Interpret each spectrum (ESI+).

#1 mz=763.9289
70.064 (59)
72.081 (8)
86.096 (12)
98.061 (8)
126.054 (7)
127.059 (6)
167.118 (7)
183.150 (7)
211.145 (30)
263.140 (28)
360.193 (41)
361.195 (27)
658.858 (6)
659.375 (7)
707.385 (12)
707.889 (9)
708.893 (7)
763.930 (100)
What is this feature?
Small ions: 167.118 C9H15N2O+, 72.081 C4H10N+. No confident formula. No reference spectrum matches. Eluted at 10.8 min.

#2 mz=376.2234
69.070 (22) = C5H9+
70.065 (11) = C4H8N+
86.096 (11) = C5H12N+
91.055 (41) = C7H7+
104.050 (15) = C7H6N+
105.070 (16) = C8H9+
106.065 (58) = C7H8N+
118.065 (11) = C8H8N+
132.081 (16) = C9H10N+
155.082 (10) = C7H11N2O2+
174.129 (100) = C12H16N+
175.134 (16)
217.137 (9)
231.150 (47) = C14H19N2O+ (loss of C6H11NO3)
232.151 (10)
259.146 (13)
263.141 (58)
264.141 (25)
Identity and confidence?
Best ion formula, uncertain: C20H30N3O4+. (p = 0.88). Eluted at 10.7 min.

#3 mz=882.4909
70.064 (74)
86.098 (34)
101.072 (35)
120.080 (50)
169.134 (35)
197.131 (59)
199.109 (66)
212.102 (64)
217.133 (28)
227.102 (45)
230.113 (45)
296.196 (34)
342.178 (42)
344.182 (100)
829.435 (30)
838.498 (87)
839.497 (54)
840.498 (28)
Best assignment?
Small ions: 169.134 C9H17N2O+. No confident formula. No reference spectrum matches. Eluted at 10.8 min.

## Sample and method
Source: Pseudomonas aeruginosa
MS platform: timsTOF Pro
Material: bacterial cell pellet
Strain: isolate MHH16563
Time: grown to OD600 about 2
Extract: methanol
Medium: LB medium
Method: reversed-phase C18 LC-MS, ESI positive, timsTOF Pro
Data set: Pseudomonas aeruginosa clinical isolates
